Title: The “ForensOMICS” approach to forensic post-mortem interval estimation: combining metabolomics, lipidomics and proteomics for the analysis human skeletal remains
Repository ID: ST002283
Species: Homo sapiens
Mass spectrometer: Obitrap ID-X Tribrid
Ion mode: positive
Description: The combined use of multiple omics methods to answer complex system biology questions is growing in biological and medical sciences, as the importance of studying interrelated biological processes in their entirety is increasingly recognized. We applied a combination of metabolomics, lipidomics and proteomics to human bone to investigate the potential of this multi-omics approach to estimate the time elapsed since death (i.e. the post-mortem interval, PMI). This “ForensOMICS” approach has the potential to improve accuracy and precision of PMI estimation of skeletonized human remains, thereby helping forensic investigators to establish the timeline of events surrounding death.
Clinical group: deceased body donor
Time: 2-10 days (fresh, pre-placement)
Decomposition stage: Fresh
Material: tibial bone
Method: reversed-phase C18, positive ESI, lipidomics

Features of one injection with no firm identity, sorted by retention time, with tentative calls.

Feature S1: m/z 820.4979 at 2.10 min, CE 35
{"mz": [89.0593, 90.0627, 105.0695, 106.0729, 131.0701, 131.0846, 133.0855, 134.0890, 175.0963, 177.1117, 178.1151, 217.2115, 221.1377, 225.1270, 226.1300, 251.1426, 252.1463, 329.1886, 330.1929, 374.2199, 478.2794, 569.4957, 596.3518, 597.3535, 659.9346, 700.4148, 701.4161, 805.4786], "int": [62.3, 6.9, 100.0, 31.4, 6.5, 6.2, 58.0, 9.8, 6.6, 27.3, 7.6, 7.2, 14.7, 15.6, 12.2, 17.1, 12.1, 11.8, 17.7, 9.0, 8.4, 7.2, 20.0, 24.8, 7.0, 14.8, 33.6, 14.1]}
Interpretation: Fragments with one fitting formula: 131.0846 C10H11+, 131.0701 C6H11O3+, 105.0695 C8H9+, 89.0593 C4H9O2+. Formula: undetermined. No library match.

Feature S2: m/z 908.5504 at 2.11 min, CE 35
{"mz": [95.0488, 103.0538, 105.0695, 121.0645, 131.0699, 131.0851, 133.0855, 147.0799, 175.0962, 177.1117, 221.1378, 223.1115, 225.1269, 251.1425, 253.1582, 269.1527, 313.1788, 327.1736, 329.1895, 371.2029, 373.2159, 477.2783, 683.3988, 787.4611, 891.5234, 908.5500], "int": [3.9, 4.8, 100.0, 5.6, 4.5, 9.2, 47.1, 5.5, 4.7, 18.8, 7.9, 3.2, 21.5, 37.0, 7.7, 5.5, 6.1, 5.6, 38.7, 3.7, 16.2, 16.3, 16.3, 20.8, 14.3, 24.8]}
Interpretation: Precursor loses NH3 to 891.5234. Fragments with one fitting formula: 131.0851 C10H11+, 121.0645 C8H9O+, 105.0695 C8H9+. Formula: undetermined. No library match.

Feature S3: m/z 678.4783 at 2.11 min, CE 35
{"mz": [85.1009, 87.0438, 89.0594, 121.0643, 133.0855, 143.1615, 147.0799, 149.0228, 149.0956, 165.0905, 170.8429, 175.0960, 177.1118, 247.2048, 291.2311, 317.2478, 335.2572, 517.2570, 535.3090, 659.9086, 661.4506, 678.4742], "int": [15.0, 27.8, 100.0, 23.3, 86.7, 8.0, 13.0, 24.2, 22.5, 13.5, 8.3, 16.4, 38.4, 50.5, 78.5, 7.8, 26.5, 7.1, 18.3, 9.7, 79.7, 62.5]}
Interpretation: [M+NH4]+ of C35H64O11; a weak lead is CCCCCCCCCc1ccc(OCCOCCOCCOCCOCCOCCOCCOCCOCCOCCO)cc1 or something close to it. (p = 0.52).
Possible structures for C35H64O11 [M+NH4]+ (probability): CCCCCCCCCc1ccc(OCCOCCOCCOCCOCCOCCOCCOCCOCCOCCO)cc1: 0.17 | CCCCCCC(C)(C)c1ccc(OCCOCCOCCOCCOCCOCCOCCOCCOCCOCCO)cc1: 0.14 | CC(C)CC(C)CC(C)c1ccc(OCCOCCOCCOCCOCCOCCOCCOCCOCCOCCO)cc1: 0.06 | other: 0.63
Peak assignments: 85.1009 C6H13+ | 87.0438 C4H7O2+ | 89.0594 C4H9O2+ | 121.0643 C8H9O+ | 147.0799 C10H11O+ | 149.0228 C8H5O3+ | 149.0956 C10H13O+ | 165.0905 C10H13O2+ | 175.0960 C8H15O4+ | 177.1118 C8H17O4+ | 247.2048 C17H27O+ | 291.2311 C19H31O2+ | 317.2478 C21H33O2+ | 335.2572 C21H35O3+ | 535.3090 C26H47O11+ | 661.4506 C35H65O11+ loss of NH3 | 678.4742 C35H68NO11+ precursor

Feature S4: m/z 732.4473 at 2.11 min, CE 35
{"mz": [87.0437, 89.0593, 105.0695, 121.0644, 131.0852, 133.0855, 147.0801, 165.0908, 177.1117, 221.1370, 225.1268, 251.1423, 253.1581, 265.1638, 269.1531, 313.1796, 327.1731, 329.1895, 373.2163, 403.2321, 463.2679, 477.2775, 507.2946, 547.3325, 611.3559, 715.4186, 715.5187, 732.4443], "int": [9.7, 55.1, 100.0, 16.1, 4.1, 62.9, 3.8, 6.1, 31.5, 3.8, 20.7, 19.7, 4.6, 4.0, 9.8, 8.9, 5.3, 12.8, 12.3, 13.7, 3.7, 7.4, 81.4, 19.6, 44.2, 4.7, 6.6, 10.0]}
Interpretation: Fragments with one fitting formula: 165.0908 C10H13O2+, 121.0644 C8H9O+, 105.0695 C8H9+, 89.0593 C4H9O2+, 87.0437 C4H7O2+. Formula: undetermined. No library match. The spectrum may be mixed.

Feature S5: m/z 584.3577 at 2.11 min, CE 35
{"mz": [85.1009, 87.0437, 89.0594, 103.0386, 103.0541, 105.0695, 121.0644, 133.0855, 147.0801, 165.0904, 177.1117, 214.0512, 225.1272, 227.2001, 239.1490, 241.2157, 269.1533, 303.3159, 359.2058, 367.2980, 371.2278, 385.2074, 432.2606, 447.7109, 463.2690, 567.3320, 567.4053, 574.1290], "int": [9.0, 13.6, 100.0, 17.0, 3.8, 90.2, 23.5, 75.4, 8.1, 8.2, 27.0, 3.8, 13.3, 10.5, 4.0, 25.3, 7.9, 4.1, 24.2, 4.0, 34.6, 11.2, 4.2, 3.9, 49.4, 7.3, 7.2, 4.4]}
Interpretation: Ranked ion formulas (unconfirmed): C34H50NO7+ (97% of fragment height). If C34H50NO7+: fragment formulas: 567.3320 C34H47O7+, 463.2690 C26H39O7+, 367.2980 C26H39O+, 359.2058 C18H31O7+, 269.1533 C18H21O2+, 241.2157 C15H29O2+, 239.1490 C10H23O6+, 227.2001 C14H27O2+, 225.1272 C16H17O+, 165.0904 C10H13O2+, 147.0801 C10H11O+, 121.0644 C8H9O+, 105.0695 C8H9+, 103.0386 C4H7O3+, 87.0437 C4H7O2+, 85.1009 C6H13+. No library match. The spectrum may be mixed.

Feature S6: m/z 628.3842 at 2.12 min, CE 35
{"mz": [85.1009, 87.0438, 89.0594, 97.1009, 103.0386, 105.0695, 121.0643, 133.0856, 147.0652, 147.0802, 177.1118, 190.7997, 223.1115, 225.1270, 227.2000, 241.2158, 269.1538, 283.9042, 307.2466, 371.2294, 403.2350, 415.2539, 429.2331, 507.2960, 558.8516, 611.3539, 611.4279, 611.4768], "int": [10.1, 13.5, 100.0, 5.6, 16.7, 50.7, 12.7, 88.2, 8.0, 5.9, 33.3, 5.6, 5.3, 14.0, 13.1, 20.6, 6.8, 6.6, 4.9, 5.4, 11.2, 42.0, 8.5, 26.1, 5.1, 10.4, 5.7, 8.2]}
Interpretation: Ion formula probably C36H54NO8+. (p = 0.78) The spectrum may be mixed.
Peak assignments: 85.1009 C6H13+ | 87.0438 C4H7O2+ | 97.1009 C7H13+ | 103.0386 C4H7O3+ | 105.0695 C8H9+ | 121.0643 C8H9O+ | 147.0652 C6H11O4+ | 147.0802 C10H11O+ | 223.1115 C16H15O+ | 225.1270 C16H17O+ | 227.2000 C14H27O2+ | 241.2158 C15H29O2+ | 269.1538 C18H21O2+ | 307.2466 C16H35O5+ | 403.2350 C23H33NO5+• | 415.2539 C21H37NO7+• | 507.2960 C31H41NO5+• | 611.3539 C36H51O8+ loss of NH3

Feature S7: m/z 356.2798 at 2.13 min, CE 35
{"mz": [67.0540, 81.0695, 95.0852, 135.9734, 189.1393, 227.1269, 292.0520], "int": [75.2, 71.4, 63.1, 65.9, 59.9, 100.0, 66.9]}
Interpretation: C20H38NO4+; most likely C20H34O4 as [M+NH4]+. No structure assigned. This scan alone may not settle the call. (p = 0.72).
Peak assignments: 67.0540 C5H7+ | 81.0695 C6H9+ | 95.0852 C7H11+ | 227.1269 C12H19O4+

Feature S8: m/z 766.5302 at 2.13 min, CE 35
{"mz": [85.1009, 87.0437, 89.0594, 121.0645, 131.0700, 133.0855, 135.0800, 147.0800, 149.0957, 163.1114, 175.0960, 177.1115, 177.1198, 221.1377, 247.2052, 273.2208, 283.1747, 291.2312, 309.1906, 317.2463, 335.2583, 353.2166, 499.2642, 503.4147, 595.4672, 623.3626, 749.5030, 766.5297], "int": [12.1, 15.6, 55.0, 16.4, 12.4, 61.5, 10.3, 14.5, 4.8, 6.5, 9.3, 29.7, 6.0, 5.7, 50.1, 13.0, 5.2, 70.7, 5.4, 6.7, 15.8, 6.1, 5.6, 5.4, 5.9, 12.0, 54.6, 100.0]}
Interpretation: Ion formula probably C39H76NO13+. (p = 0.59).
Possible structures for C39H72O13 [M+NH4]+ (probability): CCCCCCCCCc1ccc(OCCOCCOCCOCCOCCOCCOCCOCCOCCOCCOCCOCCO)cc1: 0.48 | other: 0.52
Peak assignments: 85.1009 C6H13+ | 87.0437 C4H7O2+ | 89.0594 C4H9O2+ | 121.0645 C8H9O+ | 131.0700 C6H11O3+ | 135.0800 C9H11O+ | 147.0800 C10H11O+ | 149.0957 C10H13O+ | 163.1114 C11H15O+ | 175.0960 C8H15O4+ | 177.1115 C8H17O4+ | 221.1377 C10H21O5+ | 247.2052 C17H27O+ | 273.2208 C19H29O+ | 283.1747 C12H27O7+ | 291.2312 C19H31O2+ | 309.1906 C14H29O7+ | 317.2463 C21H33O2+ | 335.2583 C21H35O3+ | 353.2166 C16H33O8+ | 623.3626 C30H55O13+ | 749.5030 C39H73O13+ loss of NH3 | 766.5297 C39H76NO13+ precursor

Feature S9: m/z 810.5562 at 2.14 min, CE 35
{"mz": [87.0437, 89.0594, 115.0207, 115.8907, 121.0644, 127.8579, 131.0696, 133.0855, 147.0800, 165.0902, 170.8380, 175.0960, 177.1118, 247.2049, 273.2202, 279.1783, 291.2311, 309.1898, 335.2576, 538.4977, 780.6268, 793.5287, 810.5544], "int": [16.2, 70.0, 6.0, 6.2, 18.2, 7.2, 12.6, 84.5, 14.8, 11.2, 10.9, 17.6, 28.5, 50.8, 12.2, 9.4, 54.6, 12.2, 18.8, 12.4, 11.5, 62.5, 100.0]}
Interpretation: [M+NH4]+ of C41H76O14; best candidate, uncertain: CCCCCCCCCc1ccc(OCCOCCOCCOCCOCCOCCOCCOCCOCCOCCOCCOCCOCCO)cc1. Class: Phenol ethers. (p = 0.54).
Possible structures for C41H76O14 [M+NH4]+ (probability): CCCCCCCCCc1ccc(OCCOCCOCCOCCOCCOCCOCCOCCOCCOCCOCCOCCOCCO)cc1: 0.54 | other: 0.46
Peak assignments: 87.0437 C4H7O2+ | 89.0594 C4H9O2+ | 121.0644 C8H9O+ | 131.0696 C6H11O3+ | 147.0800 C10H11O+ | 165.0902 C10H13O2+ | 175.0960 C8H15O4+ | 177.1118 C8H17O4+ | 247.2049 C17H27O+ | 273.2202 C19H29O+ | 279.1783 C13H27O6+ | 291.2311 C19H31O2+ | 309.1898 C14H29O7+ | 335.2576 C21H35O3+ | 793.5287 C41H77O14+ loss of NH3 | 810.5544 C41H80NO14+ precursor

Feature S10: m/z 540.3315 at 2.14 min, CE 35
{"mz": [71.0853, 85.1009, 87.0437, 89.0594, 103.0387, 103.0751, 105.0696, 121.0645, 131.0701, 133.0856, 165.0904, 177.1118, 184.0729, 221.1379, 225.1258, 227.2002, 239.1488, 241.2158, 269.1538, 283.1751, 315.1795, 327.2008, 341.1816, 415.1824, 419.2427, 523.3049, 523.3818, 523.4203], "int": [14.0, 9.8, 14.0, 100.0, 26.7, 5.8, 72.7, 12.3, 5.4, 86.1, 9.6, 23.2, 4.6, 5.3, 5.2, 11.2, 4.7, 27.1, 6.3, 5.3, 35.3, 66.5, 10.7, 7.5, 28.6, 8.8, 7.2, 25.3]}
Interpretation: Fragments with one fitting formula: 131.0701 C6H11O3+, 121.0645 C8H9O+, 105.0696 C8H9+, 103.0751 C5H11O2+, 103.0387 C4H7O3+, 89.0594 C4H9O2+, 87.0437 C4H7O2+, 85.1009 C6H13+, 71.0853 C5H11+. Ranked ion formulas (unconfirmed): C27H51NNaO6S+ (86% of fragment height). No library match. The spectrum may be mixed.

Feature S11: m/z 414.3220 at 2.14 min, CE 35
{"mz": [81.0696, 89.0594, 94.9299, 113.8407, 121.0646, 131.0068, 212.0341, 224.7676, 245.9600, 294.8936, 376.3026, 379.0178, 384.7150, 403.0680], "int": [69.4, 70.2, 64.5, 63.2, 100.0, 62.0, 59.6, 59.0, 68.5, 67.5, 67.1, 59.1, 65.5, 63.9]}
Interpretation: Ion formula probably C23H44NO5+. This scan alone may not settle the call.

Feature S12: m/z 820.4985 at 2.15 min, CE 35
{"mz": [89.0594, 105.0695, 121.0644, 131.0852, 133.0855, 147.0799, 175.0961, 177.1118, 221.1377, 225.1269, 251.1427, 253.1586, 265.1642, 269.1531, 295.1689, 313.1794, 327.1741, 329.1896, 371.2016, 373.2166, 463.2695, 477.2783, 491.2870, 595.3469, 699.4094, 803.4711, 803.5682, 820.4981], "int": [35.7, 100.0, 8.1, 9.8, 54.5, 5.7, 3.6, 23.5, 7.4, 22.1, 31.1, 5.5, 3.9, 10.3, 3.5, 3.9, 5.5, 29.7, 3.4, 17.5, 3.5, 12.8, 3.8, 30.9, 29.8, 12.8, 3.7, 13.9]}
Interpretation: Precursor loses NH3 to 803.4711. Fragments with one fitting formula: 131.0852 C10H11+, 121.0644 C8H9O+, 105.0695 C8H9+, 89.0594 C4H9O2+. Formula: undetermined. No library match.

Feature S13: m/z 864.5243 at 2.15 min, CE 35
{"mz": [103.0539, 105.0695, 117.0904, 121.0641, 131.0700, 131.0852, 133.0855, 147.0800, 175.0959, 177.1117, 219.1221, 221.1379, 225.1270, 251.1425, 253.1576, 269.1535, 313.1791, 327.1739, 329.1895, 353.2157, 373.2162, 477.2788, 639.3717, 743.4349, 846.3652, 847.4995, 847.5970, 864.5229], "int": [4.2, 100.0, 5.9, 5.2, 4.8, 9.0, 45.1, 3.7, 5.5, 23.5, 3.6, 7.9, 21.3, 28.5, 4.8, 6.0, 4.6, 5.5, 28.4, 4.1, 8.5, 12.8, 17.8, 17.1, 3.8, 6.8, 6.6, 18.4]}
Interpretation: Fragments with one fitting formula: 131.0852 C10H11+, 121.0641 C8H9O+, 117.0904 C6H13O2+, 105.0695 C8H9+. Formula: undetermined. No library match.

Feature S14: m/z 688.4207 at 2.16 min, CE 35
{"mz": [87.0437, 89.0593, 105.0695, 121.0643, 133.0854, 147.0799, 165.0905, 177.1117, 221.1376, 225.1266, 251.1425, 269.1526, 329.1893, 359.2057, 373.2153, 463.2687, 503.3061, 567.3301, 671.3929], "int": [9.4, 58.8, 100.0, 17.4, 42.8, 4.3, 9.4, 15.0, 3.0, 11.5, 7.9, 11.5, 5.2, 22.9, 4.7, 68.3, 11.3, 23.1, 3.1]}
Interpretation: Fragments with one fitting formula: 121.0643 C8H9O+, 105.0695 C8H9+, 89.0593 C4H9O2+, 87.0437 C4H7O2+. Formula: undetermined. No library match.

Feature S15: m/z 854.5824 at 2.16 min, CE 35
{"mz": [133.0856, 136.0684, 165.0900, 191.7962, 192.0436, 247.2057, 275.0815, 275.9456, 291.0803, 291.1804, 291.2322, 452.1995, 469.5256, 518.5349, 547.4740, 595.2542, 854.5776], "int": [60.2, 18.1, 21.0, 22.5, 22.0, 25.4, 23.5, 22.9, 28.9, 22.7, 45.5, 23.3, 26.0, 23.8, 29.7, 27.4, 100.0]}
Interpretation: Ion formula probably C43H84NO15+. This scan alone may not settle the call.

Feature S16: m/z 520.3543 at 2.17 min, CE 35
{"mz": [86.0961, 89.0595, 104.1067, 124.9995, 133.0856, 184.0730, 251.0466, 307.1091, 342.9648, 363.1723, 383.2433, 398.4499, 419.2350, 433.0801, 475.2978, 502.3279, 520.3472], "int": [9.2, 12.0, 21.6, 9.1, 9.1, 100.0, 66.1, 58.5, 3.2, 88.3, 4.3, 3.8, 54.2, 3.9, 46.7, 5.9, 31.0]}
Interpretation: Ion formula probably C30H51NO4P+. (p = 0.75).
Peak assignments: 124.9995 C2H6O4P+ | 184.0730 C5H15NO4P+ | 251.0466 C12H12O4P+ | 307.1091 C16H20O4P+ | 363.1723 C20H28O4P+ | 419.2350 C24H36O4P+

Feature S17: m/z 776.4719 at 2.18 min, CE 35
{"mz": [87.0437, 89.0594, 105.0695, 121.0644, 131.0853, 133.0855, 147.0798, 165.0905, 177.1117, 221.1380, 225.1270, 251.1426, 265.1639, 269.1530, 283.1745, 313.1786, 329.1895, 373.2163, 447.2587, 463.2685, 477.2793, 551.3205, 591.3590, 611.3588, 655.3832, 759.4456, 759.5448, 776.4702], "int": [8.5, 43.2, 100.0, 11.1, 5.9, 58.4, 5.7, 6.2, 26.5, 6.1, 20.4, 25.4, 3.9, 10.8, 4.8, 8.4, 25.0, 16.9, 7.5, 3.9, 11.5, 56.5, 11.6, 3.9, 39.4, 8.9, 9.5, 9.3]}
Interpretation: Fragments with one fitting formula: 131.0853 C10H11+, 121.0644 C8H9O+, 105.0695 C8H9+, 89.0594 C4H9O2+, 87.0437 C4H7O2+. Formula: undetermined. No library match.

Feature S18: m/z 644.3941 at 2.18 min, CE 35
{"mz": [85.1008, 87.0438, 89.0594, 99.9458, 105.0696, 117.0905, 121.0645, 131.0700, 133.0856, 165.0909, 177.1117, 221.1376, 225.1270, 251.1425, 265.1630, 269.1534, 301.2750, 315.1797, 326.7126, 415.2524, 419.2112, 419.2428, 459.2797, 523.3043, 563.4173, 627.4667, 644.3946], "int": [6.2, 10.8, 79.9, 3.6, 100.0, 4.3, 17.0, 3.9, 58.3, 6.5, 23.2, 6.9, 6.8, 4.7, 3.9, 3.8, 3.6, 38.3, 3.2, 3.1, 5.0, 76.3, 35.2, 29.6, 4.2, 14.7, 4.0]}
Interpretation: Fragments with one fitting formula: 165.0909 C10H13O2+, 121.0645 C8H9O+, 105.0696 C8H9+, 89.0594 C4H9O2+, 87.0438 C4H7O2+, 85.1008 C6H13+. Formula: undetermined. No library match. The spectrum may be mixed.

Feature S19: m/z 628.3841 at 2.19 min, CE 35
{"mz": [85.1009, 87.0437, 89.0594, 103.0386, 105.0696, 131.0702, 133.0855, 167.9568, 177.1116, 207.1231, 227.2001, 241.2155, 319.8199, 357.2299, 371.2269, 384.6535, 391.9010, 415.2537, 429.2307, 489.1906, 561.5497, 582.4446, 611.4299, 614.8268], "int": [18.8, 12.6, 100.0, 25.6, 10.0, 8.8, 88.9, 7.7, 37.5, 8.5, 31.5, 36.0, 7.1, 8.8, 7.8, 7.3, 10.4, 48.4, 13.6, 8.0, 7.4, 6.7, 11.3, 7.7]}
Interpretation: Ion formula probably C36H54NO8+. This scan alone may not settle the call. (p = 0.76).
Peak assignments: 85.1009 C6H13+ | 87.0437 C4H7O2+ | 103.0386 C4H7O3+ | 105.0696 C8H9+ | 131.0702 C6H11O3+ | 207.1231 C9H19O5+ | 227.2001 C14H27O2+ | 241.2155 C15H29O2+ | 415.2537 C21H37NO7+•
